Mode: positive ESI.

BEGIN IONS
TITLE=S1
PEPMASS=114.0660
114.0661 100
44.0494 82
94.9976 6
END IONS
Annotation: C4H8N3O+; most likely C4H7N3O as [M+H]+. No structure assigned. A better scan would help confirm this. Estimated probability 0.81. RT = 463 s Energy setting: 50.
Structure candidates for C4H7N3O [M+H]+, most likely first: 0.33 Creatinine, CN1CC(=O)NC1=N | 0.67 none of these
Peak assignments: m/z 114.0661 C4H8N3O+ (precursor) | m/z 44.0494 C2H6N+

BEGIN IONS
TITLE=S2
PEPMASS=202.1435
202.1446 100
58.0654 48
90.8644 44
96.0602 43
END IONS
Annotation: Best ion formula, uncertain: C10H20NO3+. RT = 457 s Energy setting: 50.

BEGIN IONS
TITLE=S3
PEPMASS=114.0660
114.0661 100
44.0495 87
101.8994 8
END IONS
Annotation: Ion formula C4H8N3O+; adduct and structure open. A better scan would help confirm this. Estimated probability 0.98. RT = 458 s Energy setting: 50.
Structure candidates for C4H7N3O [M+H]+, most likely first: 0.14 Creatinine, CN1CC(=O)NC1=N | 0.86 none of these
Peak assignments: m/z 114.0661 C4H8N3O+ (precursor) | m/z 44.0495 C2H6N+

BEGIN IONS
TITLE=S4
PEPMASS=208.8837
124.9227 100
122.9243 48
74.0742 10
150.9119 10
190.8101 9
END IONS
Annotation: Reads as inorganic or metal-containing ion. Estimated probability 0.65. RT = 457 s Energy setting: 50.

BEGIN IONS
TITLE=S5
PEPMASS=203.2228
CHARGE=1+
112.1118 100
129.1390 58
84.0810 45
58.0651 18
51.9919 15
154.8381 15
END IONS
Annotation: C10H26N4, seen as [M+H]+; assigned to Spermine, NCCCNCCCCNCCCN. Some main peaks are unassigned, so the spectrum may be mixed. RT = 456 s Energy setting: 50.

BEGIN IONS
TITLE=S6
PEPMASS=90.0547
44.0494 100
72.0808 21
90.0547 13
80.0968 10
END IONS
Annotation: C3H8NO2+; most likely C3H7NO2 as [M+H]+. No structure assigned. Estimated probability 0.83. RT = 468 s Energy setting: 50.
Structure candidates for C3H7NO2 [M+H]+, most likely first: 0.30 Alanine, CC(N)C(=O)O | 0.03 Sarcosine, CNCC(=O)O | 0.67 none of these
Peak assignments: m/z 90.0547 C3H8NO2+ (precursor) | m/z 44.0494 C2H6N+

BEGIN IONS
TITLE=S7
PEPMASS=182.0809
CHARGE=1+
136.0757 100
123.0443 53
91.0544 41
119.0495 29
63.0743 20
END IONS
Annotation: [M+H]+ of C9H11NO3; a weak lead is Tyrosine, NC(Cc1ccc(O)cc1)C(=O)O or something close to it. Estimated probability 0.53. RT = 462 s Energy setting: 50.
Structure candidates for C9H11NO3 [M+H]+, most likely first: 0.37 Tyrosine, NC(Cc1ccc(O)cc1)C(=O)O | 0.04 o-Tyrosine, NC(Cc1ccccc1O)C(=O)O | 0.04 3-Hydroxyphenylalanine, NC(Cc1cccc(O)c1)C(=O)O | 0.55 none of these
Peak assignments: m/z 136.0757 C8H10NO+ | m/z 123.0443 C7H7O2+ | m/z 119.0495 C8H7O+ | m/z 91.0544 C7H7+

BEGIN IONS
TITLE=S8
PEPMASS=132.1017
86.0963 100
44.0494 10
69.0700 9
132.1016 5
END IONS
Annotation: Likely Leucine, CC(C)CC(N)C(=O)O or a close isomer (C6H13NO2, [M+H]+). Likely class: Carboxylic acids and derivatives. Estimated probability 0.82. RT = 469 s Energy setting: 50.
Structure candidates for C6H13NO2 [M+H]+, most likely first: 0.82 Leucine, CC(C)CC(N)C(=O)O | 0.18 none of these
Peak assignments: m/z 132.1016 C6H14NO2+ (precursor) | m/z 86.0963 C5H12N+ | m/z 69.0700 C5H9+ | m/z 44.0494 C2H6N+

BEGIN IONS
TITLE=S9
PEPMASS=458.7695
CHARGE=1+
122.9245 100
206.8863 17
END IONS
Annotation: Reads as inorganic or metal-containing ion. Estimated probability 0.65. RT = 456 s Energy setting: 50.

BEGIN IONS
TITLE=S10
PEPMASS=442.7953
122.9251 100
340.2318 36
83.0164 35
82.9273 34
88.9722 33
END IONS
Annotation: Reads as inorganic or metal-containing ion. Estimated probability 0.65. RT = 468 s Energy setting: 50.

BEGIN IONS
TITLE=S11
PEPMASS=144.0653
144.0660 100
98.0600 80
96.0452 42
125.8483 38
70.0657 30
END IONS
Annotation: Ion formula C6H10NO3+; adduct and structure open. Likely class: Carboxylic acids and derivatives. Estimated probability 1.00. RT = 467 s Energy setting: 50.
Structure candidates, most likely first: 0.30 Aminoadipate, NC(CCCC(=O)O)C(=O)O as [M+H-H2O]+ | 0.04 O=C1CCCC(C(=O)O)N1 as [M+H]+ | 0.03 3-methyl-4-oxopyrrolidine-2-carboxylic acid, CC1C(=O)CNC1C(=O)O as [M+H]+ | 0.63 none of these
Peak assignments: m/z 144.0660 C6H10NO3+ (precursor) | m/z 98.0600 C5H8NO+ | m/z 96.0452 C5H6NO+ | m/z 70.0657 C4H8N+

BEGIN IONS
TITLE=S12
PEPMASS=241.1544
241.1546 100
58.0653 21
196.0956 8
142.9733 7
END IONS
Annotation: Best ion formula, uncertain: C12H21N2O3+. Estimated probability 0.71. RT = 461 s Energy setting: 50.
Peak assignments: m/z 241.1546 C12H21N2O3+ (precursor) | m/z 58.0653 C3H8N+

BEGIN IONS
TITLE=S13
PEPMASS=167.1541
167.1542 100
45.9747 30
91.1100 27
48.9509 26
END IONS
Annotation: Best ion formula, uncertain: C10H19N2+. This ion alone may not settle the call. The spectrum may be mixed. RT = 464 s Energy setting: 50.

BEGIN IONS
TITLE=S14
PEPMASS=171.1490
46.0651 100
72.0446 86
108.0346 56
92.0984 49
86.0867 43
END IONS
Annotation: C9H19N2O+; most likely C9H18N2O as [M+H]+. No structure assigned. Estimated probability 0.85. RT = 465 s Energy setting: 50.
Peak assignments: m/z 72.0446 C3H6NO+ | m/z 46.0651 C2H8N+

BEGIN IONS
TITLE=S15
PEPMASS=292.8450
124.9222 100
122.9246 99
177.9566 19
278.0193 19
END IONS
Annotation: Reads as inorganic or metal-containing ion. Estimated probability 0.65. RT = 470 s Energy setting: 50.

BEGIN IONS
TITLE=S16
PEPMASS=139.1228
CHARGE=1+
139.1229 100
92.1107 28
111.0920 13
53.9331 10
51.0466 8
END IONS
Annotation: Ion formula C8H15N2+; adduct and structure open. A better scan would help confirm this. RT = 456 s Energy setting: 50.

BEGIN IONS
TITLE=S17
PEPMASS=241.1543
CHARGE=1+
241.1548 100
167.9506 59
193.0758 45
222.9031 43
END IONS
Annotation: Best ion formula, uncertain: C12H21N2O3+. Some main peaks are unassigned, so the spectrum may be mixed. RT = 465 s Energy setting: 50.

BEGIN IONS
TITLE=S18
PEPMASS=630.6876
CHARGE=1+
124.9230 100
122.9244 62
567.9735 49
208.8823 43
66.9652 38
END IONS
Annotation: Reads as inorganic or metal-containing ion. Estimated probability 0.65. RT = 456 s Energy setting: 50.

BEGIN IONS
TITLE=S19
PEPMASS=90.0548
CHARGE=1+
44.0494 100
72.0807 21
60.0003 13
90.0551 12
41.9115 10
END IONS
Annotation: C3H8NO2+; most likely C3H7NO2 as [M+H]+. No structure assigned. Estimated probability 0.85. RT = 457 s Energy setting: 50.
Structure candidates for C3H7NO2 [M+H]+, most likely first: 0.34 Sarcosine, CNCC(=O)O | 0.66 none of these
Peak assignments: m/z 90.0551 C3H8NO2+ (precursor) | m/z 44.0494 C2H6N+

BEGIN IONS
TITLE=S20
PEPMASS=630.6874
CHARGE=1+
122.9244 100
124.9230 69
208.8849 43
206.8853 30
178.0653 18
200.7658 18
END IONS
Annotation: Reads as inorganic or metal-containing ion. Estimated probability 0.80. RT = 466 s Energy setting: 50.

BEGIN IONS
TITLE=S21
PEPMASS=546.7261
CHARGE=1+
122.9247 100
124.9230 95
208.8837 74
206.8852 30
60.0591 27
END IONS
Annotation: Reads as inorganic or metal-containing ion. Estimated probability 0.80. RT = 468 s Energy setting: 50.

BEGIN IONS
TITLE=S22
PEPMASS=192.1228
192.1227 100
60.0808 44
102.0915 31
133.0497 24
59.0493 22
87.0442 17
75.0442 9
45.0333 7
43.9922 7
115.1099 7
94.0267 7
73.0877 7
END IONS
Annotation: C8H18NO4+; most likely C8H18NO4 as [M]+. No structure assigned. Estimated probability 0.72. RT = 458 s Energy setting: 50.
Structure candidates for C8H18NO4 [M]+, most likely first: 0.15 COC(C(=O)O)C(O)C[N+](C)(C)C (in silico) | 0.04 COC(=O)C(O)C(O)C[N+](C)(C)C (in silico) | 0.81 none of these
Peak assignments: m/z 192.1227 C8H18NO4+ (precursor) | m/z 133.0497 C5H9O4+ | m/z 102.0915 C5H12NO+ | m/z 87.0442 C4H7O2+ | m/z 75.0442 C3H7O2+ | m/z 60.0808 C3H10N+ | m/z 59.0493 C3H7O+ | m/z 45.0333 C2H5O+

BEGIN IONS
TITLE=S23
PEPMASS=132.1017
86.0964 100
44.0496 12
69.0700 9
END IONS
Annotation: Likely Leucine, CC(C)CC(N)C(=O)O or a close isomer (C6H13NO2, [M+H]+). Likely class: Carboxylic acids and derivatives. Estimated probability 0.82. RT = 460 s Energy setting: 50.
Structure candidates for C6H13NO2 [M+H]+, most likely first: 0.82 Leucine, CC(C)CC(N)C(=O)O | 0.18 none of these
Peak assignments: m/z 86.0964 C5H12N+ | m/z 69.0700 C5H9+ | m/z 44.0496 C2H6N+

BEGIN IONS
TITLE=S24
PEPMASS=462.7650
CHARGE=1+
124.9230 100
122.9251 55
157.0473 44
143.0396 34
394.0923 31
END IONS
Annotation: Reads as inorganic or metal-containing ion. A better scan would help confirm this. Estimated probability 0.78. RT = 468 s Energy setting: 50.

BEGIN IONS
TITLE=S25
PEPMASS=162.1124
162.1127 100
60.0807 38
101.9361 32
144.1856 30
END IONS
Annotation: Best ion formula, uncertain: C7H16NO3+. RT = 463 s Energy setting: 50.

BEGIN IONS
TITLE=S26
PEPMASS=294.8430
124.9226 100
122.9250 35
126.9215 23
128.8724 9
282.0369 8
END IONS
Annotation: Reads as inorganic or metal-containing ion. Estimated probability 0.80. RT = 460 s Energy setting: 50.

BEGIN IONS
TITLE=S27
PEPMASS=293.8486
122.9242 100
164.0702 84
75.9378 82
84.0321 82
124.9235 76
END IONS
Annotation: Reads as inorganic or metal-containing ion. Estimated probability 0.65. RT = 456 s Energy setting: 50.

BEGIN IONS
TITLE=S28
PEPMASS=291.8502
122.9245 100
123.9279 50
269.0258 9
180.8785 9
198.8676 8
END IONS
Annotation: Reads as inorganic or metal-containing ion. Estimated probability 0.65. RT = 460 s Energy setting: 50.

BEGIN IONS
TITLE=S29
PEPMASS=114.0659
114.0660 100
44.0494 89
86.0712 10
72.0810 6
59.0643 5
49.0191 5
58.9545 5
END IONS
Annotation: [M+H]+ of C4H7N3O, probably Creatinine, CN1CC(=O)NC1=N. Likely class: Carboxylic acids and derivatives. Estimated probability 0.85. RT = 468 s Energy setting: 50.
Structure candidates for C4H7N3O [M+H]+, most likely first: 0.85 Creatinine, CN1CC(=O)NC1=N | 0.15 none of these
Peak assignments: m/z 114.0660 C4H8N3O+ (precursor) | m/z 86.0712 C3H8N3+ | m/z 44.0494 C2H6N+

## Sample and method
Organism: Homo sapiens (uninfected)
Mass spectrometer: Thermo Orbitrap Exploris 240
Material: red blood cells
Time: 12 h
Dose: 41 µM
Health: uninfected
Sample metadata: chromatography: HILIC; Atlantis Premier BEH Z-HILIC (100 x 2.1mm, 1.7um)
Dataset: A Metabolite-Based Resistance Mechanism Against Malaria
